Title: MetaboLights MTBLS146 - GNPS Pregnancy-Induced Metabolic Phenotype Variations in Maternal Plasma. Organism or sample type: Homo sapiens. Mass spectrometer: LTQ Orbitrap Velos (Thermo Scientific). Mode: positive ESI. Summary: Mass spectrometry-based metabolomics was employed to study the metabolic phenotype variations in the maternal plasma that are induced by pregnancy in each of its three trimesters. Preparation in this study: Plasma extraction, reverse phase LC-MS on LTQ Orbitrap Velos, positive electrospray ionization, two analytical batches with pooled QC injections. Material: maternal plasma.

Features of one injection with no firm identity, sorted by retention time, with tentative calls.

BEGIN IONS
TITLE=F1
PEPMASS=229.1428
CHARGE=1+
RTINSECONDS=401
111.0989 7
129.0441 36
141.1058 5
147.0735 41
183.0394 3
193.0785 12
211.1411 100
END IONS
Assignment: Tentative composition C12H21O4+. A better scan would help confirm this. Much of the strong signal is not assigned to this ion.

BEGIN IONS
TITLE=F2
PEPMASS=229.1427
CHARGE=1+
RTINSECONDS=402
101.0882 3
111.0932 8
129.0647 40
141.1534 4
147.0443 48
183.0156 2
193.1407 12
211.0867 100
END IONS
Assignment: Tentative composition C12H21O4+. A better scan would help confirm this. Much of the strong signal is not assigned to this ion.

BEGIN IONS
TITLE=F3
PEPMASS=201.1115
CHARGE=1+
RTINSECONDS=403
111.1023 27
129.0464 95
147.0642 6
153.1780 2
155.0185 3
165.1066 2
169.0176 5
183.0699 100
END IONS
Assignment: Tentative composition C10H17O4+. A better scan would help confirm this. Much of the strong signal is not assigned to this ion.

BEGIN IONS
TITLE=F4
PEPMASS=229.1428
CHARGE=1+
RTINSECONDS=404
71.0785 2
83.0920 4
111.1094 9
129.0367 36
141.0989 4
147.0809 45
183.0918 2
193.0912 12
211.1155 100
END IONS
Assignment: Tentative composition C12H21O4+. A better scan would help confirm this. Much of the strong signal is not assigned to this ion.

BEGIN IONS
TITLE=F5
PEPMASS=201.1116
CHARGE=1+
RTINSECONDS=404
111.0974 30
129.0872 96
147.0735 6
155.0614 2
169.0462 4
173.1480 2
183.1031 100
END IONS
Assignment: Tentative composition C10H17O4+. A better scan would help confirm this. Much of the strong signal is not assigned to this ion.

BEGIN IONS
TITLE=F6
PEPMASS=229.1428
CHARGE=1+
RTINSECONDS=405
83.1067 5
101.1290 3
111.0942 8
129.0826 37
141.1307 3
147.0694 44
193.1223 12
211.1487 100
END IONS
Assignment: Tentative composition C12H21O4+. A better scan would help confirm this. Much of the strong signal is not assigned to this ion.

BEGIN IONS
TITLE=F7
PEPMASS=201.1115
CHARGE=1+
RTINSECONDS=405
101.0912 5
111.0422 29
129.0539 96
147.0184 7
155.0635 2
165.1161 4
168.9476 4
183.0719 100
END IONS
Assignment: Tentative composition C10H17O4+. A better scan would help confirm this. Much of the strong signal is not assigned to this ion.

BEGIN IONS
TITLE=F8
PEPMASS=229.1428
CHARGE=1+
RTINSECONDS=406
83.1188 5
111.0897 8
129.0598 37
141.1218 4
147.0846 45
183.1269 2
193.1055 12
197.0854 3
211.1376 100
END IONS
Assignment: Tentative composition C12H21O4+. A better scan would help confirm this. Much of the strong signal is not assigned to this ion.
